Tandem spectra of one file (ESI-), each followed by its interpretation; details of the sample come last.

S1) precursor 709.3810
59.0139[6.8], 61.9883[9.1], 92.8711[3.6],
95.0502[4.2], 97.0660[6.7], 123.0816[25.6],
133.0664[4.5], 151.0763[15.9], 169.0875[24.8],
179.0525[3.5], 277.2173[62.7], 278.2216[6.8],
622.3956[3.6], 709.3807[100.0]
Ion formula probably C37H57O13-. (p = 0.66). Energy setting: 27.5.
Assigned peaks: m/z 59.0139 C2H3O2-; m/z 95.0502 C6H7O-; m/z 97.0660 C6H9O-; m/z 123.0816 C8H11O-; m/z 133.0664 C9H9O-; m/z 151.0763 C9H11O2-; m/z 169.0875 C9H13O3-; m/z 277.2173 C18H29O2-; m/z 709.3807 C37H57O13- precursor

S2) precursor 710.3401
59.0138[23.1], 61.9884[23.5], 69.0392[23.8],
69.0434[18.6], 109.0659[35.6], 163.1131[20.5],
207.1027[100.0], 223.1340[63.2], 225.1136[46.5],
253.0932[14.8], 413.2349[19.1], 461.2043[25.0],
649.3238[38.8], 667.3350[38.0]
Mass differences fit HNCO to 667.3350. Candidate ion formulas, none certain: C35H52NO14-, score 0.79. Assuming C35H52NO14-: assigned ions: 667.3350 C34H51O13-, 649.3238 C34H49O12-, 461.2043 C21H33O11-, 413.2349 C25H33O5-, 253.0932 C9H17O8-, 225.1136 C12H17O4-, 223.1340 C13H19O3-, 207.1027 C12H15O3-, 163.1131 C11H15O-, 109.0659 C7H9O-, 59.0138 C2H3O2-. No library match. Energy setting: 27.5.

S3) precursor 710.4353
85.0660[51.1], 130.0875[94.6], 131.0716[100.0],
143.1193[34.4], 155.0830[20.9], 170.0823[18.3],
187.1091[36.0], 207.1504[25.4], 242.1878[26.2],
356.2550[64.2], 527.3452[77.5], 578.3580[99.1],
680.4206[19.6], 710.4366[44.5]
Small ions: 155.0830 C7H11N2O2-, 143.1193 C7H15N2O-, 131.0716 C6H11O3-, 130.0875 C6H12NO2-, 85.0660 C5H9O-. Formula: undetermined. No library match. Energy setting: 27.5.

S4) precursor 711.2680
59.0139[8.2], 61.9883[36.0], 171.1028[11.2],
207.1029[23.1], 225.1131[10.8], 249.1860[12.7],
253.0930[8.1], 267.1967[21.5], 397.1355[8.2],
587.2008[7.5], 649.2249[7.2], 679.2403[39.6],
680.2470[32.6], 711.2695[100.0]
Small ions: 171.1028 C9H15O3-, 59.0139 C2H3O2-. Formula: undetermined. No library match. Energy setting: 27.5.

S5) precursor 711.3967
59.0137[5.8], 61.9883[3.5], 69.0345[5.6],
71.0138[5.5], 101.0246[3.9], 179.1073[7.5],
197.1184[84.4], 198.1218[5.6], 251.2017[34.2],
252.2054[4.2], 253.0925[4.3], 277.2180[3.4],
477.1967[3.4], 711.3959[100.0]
Ion formula probably C37H59O13-. (p = 0.65). Energy setting: 27.5.
Assigned peaks: m/z 59.0137 C2H3O2-; m/z 69.0345 C4H5O-; m/z 71.0138 C3H3O2-; m/z 101.0246 C4H5O3-; m/z 179.1073 C11H15O2-; m/z 197.1184 C11H17O3-; m/z 251.2017 C16H27O2-; m/z 277.2180 C18H29O2-; m/z 711.3959 C37H59O13- precursor

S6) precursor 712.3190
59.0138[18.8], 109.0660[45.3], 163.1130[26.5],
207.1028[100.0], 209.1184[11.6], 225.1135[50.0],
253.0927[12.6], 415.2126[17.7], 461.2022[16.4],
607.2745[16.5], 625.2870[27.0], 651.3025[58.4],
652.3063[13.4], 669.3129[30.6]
Small ions: 163.1130 C11H15O-, 109.0660 C7H9O-, 59.0138 C2H3O2-. Formula: undetermined. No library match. Energy setting: 27.5.

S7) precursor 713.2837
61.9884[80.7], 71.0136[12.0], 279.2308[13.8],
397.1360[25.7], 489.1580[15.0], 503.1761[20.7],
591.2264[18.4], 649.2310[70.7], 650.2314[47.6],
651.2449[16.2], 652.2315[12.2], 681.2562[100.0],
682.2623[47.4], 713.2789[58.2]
Small ions: 71.0136 C3H3O2-. Formula: undetermined. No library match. Energy setting: 27.5.

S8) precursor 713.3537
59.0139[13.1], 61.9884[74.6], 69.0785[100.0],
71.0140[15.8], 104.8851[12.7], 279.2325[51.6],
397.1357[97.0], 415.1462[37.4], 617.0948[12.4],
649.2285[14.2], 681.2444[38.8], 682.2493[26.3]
Small ions: 71.0140 C3H3O2-, 59.0139 C2H3O2-. Formula: undetermined. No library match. Energy setting: 27.5.

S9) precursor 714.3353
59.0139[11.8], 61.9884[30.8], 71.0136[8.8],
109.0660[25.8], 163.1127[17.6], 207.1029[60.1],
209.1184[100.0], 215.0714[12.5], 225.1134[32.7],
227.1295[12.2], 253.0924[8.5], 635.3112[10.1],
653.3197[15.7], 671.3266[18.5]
Small ions: 109.0660 C7H9O-, 71.0136 C3H3O2-, 59.0139 C2H3O2-. Formula: undetermined. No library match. Energy setting: 27.5.

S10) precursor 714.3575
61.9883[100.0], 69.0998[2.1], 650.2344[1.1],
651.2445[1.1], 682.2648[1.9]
Candidate ion formulas, none certain: C31H56NO17-, score 0.25. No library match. Energy setting: 27.5.

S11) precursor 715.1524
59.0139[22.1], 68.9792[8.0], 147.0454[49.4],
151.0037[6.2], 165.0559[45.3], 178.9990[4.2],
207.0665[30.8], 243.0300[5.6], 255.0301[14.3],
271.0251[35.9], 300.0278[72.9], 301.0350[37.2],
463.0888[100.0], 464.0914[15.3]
C33H31O18-; most likely C33H32O18 as [M-H]-. No structure assigned. (p = 0.80). Energy setting: 27.5.
Assigned peaks: m/z 59.0139 C2H3O2-; m/z 147.0454 C9H7O2-; m/z 165.0559 C9H9O3-; m/z 207.0665 C11H11O4-; m/z 243.0300 C13H7O5-; m/z 300.0278 C15H8O7-•; m/z 463.0888 C21H19O12-

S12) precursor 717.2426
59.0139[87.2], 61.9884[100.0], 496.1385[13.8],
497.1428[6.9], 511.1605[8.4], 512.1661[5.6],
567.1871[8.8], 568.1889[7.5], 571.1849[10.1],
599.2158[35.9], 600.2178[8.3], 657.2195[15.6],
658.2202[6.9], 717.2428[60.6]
Mass differences fit C6H10O4 to 571.1849. Small ions: 59.0139 C2H3O2-. Formula: undetermined. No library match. Energy setting: 27.5.

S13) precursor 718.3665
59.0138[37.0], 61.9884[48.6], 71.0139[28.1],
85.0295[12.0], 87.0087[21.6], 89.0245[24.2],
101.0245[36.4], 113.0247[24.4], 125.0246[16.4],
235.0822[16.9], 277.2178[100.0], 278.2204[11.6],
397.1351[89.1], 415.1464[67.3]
Candidate ion formulas, none certain: C34H56NO15-, score 0.86. Assuming C34H56NO15-: peaks explained: 415.1464 C15H27O13-, 397.1351 C15H25O12-, 277.2178 C18H29O2-, 235.0822 C9H15O7-, 125.0246 C6H5O3-, 113.0247 C5H5O3-, 101.0245 C4H5O3-, 89.0245 C3H5O3-, 87.0087 C3H3O3-, 85.0295 C4H5O2-, 71.0139 C3H3O2-, 59.0138 C2H3O2-. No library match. Energy setting: 27.5.

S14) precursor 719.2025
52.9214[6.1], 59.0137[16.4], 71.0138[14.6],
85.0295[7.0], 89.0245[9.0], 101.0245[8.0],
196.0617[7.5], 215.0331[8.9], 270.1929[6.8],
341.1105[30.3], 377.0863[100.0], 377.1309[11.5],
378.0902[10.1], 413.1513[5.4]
Small ions: 101.0245 C4H5O3-, 89.0245 C3H5O3-, 85.0295 C4H5O2-, 71.0138 C3H3O2-, 59.0137 C2H3O2-. Formula: undetermined. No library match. Energy setting: 27.5.

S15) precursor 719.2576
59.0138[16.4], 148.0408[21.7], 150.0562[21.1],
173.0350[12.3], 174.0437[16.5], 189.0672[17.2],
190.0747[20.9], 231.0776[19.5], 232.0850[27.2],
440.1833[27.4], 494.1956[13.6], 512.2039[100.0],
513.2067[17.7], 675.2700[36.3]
Mass differences fit CO2 to 675.2700. Small ions: 59.0138 C2H3O2-. Formula: undetermined. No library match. Energy setting: 27.5.

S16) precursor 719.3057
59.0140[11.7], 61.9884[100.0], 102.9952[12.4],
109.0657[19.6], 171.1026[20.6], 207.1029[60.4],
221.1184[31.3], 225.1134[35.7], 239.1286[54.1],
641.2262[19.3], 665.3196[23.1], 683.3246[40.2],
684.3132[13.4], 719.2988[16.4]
Small ions: 109.0657 C7H9O-, 59.0140 C2H3O2-. Formula: undetermined. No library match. Energy setting: 27.5.

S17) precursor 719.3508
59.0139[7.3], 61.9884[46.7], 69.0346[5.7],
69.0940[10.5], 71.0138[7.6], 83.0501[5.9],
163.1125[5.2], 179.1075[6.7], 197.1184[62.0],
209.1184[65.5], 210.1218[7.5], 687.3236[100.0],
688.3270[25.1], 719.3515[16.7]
Ion formula probably C34H55O16-. (p = 0.59). Energy setting: 27.5.
Assigned peaks: m/z 59.0139 C2H3O2-; m/z 69.0346 C4H5O-; m/z 71.0138 C3H3O2-; m/z 83.0501 C5H7O-; m/z 163.1125 C11H15O-; m/z 179.1075 C11H15O2-; m/z 197.1184 C11H17O3-; m/z 209.1184 C12H17O3-; m/z 687.3236 C33H51O15- (loss of CH4O); m/z 719.3515 C34H55O16- precursor

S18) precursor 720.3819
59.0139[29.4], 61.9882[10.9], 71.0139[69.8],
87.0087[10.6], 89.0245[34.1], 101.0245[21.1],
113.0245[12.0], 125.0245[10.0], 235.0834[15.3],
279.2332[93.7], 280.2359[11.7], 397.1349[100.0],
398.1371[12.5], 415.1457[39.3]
Small ions: 125.0245 C6H5O3-, 113.0245 C5H5O3-, 101.0245 C4H5O3-, 89.0245 C3H5O3-, 87.0087 C3H3O3-, 71.0139 C3H3O2-, 59.0139 C2H3O2-. Possible markers: 89.0245 (lactate). Formula: undetermined. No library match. Energy setting: 27.5.

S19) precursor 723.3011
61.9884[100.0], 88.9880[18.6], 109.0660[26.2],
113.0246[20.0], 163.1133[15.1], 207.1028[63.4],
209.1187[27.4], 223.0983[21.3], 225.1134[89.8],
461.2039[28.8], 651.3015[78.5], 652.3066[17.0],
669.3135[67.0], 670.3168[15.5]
Small ions: 163.1133 C11H15O-, 113.0246 C5H5O3-, 109.0660 C7H9O-. Possible markers: 113.0246 (hexuronic acid or hexose fragment). Formula: undetermined. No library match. Energy setting: 27.5.

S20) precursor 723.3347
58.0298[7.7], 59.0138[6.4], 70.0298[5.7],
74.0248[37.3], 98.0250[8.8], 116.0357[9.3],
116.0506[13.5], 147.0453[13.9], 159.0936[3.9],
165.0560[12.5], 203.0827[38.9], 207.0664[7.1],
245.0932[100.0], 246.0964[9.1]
Small ions: 116.0506 C8H6N-, 116.0357 C4H6NO3-, 98.0250 C4H4NO2-, 74.0248 C2H4NO2-, 70.0298 C3H4NO-, 59.0138 C2H3O2-, 58.0298 C2H4NO-. Possible markers: 74.0248 (glycinate). Candidate ion formulas, none certain: C35H51N2O14-, score 0.39. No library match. Energy setting: 27.5.

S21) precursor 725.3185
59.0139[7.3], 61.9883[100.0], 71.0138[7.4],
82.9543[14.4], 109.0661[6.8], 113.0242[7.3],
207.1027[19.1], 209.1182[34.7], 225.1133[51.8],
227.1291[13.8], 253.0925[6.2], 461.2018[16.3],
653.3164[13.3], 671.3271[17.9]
Small ions: 113.0242 C5H5O3-, 109.0661 C7H9O-, 71.0138 C3H3O2-, 59.0139 C2H3O2-. Formula: undetermined. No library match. Energy setting: 27.5.

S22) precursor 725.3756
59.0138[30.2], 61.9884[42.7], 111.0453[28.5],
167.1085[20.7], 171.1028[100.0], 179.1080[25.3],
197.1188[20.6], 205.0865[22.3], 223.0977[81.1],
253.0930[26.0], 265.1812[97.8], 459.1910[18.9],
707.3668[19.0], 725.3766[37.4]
Ion formula probably C37H57O14-. (p = 0.64). Energy setting: 27.5.
Assigned peaks: m/z 59.0138 C2H3O2-; m/z 111.0453 C6H7O2-; m/z 167.1085 C10H15O2-; m/z 171.1028 C9H15O3-; m/z 179.1080 C11H15O2-; m/z 197.1188 C11H17O3-; m/z 223.0977 C12H15O4-; m/z 253.0930 C9H17O8-; m/z 265.1812 C16H25O3-; m/z 707.3668 C37H55O13- (loss of H2O); m/z 725.3766 C37H57O14- precursor

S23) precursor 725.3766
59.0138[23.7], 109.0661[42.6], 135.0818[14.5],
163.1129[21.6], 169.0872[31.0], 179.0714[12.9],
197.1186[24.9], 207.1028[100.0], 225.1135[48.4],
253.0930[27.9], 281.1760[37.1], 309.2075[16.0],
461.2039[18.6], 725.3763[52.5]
Ion formula probably C37H57O14-. (p = 0.60). Energy setting: 27.5.
Assigned peaks: m/z 59.0138 C2H3O2-; m/z 109.0661 C7H9O-; m/z 135.0818 C9H11O-; m/z 163.1129 C11H15O-; m/z 169.0872 C9H13O3-; m/z 179.0714 C10H11O3-; m/z 197.1186 C11H17O3-; m/z 207.1028 C12H15O3-; m/z 225.1135 C12H17O4-; m/z 253.0930 C9H17O8-; m/z 281.1760 C16H25O4-; m/z 309.2075 C18H29O4-; m/z 461.2039 C21H33O11-; m/z 725.3763 C37H57O14- precursor

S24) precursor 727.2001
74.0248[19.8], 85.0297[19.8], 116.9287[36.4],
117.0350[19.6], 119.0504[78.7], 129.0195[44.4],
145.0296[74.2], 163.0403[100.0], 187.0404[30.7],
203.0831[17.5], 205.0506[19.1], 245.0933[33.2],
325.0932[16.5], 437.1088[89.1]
Small ions: 129.0195 C5H5O4-, 85.0297 C4H5O2-, 74.0248 C2H4NO2-. Possible markers: 74.0248 (glycinate). Candidate ion formulas, none certain: C34H35N2O16-, score 0.41. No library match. Energy setting: 27.5.

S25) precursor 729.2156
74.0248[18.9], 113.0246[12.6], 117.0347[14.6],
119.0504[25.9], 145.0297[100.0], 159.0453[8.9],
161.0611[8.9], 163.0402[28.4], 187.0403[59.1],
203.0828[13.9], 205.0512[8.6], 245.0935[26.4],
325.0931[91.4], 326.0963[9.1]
Small ions: 113.0246 C5H5O3-, 74.0248 C2H4NO2-. Possible markers: 74.0248 (glycinate). Candidate ion formulas, none certain: C34H37N2O16-, score 0.27; C26H41N4O18S-, score 0.11. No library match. Energy setting: 27.5.

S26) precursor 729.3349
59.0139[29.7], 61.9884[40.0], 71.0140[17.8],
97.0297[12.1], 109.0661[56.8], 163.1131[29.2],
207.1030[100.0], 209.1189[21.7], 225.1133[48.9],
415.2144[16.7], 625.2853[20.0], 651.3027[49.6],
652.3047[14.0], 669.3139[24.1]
Ion formula probably C35H53O16-. (p = 0.60). Energy setting: 27.5.
Assigned peaks: m/z 59.0139 C2H3O2-; m/z 71.0140 C3H3O2-; m/z 97.0297 C5H5O2-; m/z 109.0661 C7H9O-; m/z 163.1131 C11H15O-; m/z 207.1030 C12H15O3-; m/z 209.1189 C12H17O3-; m/z 225.1133 C12H17O4-; m/z 415.2144 C24H31O6-; m/z 651.3027 C33H47O13- (loss of C2H6O3); m/z 669.3139 C33H49O14- (loss of C2H4O2)

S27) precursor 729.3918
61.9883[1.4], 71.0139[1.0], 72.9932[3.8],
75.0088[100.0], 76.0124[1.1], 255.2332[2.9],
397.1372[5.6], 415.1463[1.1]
Candidate ion formulas, none certain: C33H61O17-, score 0.90. Assuming C33H61O17-: peaks explained: 397.1372 C15H25O12-, 75.0088 C2H3O3-. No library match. Energy setting: 27.5.

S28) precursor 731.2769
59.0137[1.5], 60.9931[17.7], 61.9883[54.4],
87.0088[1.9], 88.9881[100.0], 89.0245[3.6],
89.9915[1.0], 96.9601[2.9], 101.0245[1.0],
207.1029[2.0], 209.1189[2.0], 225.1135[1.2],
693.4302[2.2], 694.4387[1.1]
Ion formula probably C33H47O18-. (p = 0.81). Energy setting: 27.5.
Assigned peaks: m/z 60.9931 CHO3-; m/z 88.9881 C2HO4-

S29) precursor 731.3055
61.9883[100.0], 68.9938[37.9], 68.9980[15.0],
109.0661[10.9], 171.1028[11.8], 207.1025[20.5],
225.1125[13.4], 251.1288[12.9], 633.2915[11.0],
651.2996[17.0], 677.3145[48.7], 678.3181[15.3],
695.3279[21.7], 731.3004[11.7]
Small ions: 171.1028 C9H15O3-, 109.0661 C7H9O-. Formula: undetermined. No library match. Energy setting: 27.5.

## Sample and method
Species named by the depositors: Lygodium japonicum
Instrument: Q Exactive
Data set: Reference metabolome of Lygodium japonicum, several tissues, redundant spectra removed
